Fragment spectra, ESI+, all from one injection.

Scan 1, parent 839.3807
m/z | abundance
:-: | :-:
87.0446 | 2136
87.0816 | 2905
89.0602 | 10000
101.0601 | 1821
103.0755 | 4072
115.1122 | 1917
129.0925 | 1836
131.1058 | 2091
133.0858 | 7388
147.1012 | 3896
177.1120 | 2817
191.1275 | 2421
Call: Low-mass fragments fit 129.0925 C7H13O2+, 89.0602 C4H9O2+, 87.0816 C5H11O+, 87.0446 C4H7O2+. The spectrum may be mixed. Elutes at 310 s. Collision energy 20.

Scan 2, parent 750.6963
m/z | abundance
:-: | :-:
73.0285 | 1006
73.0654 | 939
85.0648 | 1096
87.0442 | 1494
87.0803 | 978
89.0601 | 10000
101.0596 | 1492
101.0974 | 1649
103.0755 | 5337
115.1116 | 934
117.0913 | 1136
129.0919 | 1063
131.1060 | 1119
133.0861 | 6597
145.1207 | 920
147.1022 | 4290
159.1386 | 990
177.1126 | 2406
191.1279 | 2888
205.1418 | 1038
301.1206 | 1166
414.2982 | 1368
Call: Low-mass fragments fit 129.0919 C7H13O2+, 101.0974 C6H13O+, 89.0601 C4H9O2+, 87.0442 C4H7O2+, 73.0285 C3H5O2+. The spectrum may be mixed. Elutes at 309 s. Collision energy 20.

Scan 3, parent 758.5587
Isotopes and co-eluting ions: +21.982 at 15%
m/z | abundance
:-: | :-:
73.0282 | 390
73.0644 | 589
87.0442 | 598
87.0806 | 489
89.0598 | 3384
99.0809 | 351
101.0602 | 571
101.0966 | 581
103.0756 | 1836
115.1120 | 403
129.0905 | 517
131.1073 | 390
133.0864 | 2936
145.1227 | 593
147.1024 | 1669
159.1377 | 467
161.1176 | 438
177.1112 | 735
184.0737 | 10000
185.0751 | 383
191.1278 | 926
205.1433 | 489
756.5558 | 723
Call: Low-mass fragments fit 89.0598 C4H9O2+, 87.0442 C4H7O2+. Elutes at 308 s. Collision energy 20.

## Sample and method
Source: Homo sapiens
Mass spectrometer: Bruker Impact II QqTOF
Material: serum
Method: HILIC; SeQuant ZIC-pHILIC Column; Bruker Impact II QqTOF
Clinical group: decompensated NAFLD-related cirrhosis
This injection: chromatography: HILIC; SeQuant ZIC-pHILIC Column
Study: Cirrhosis-related metabolomics study
Accession: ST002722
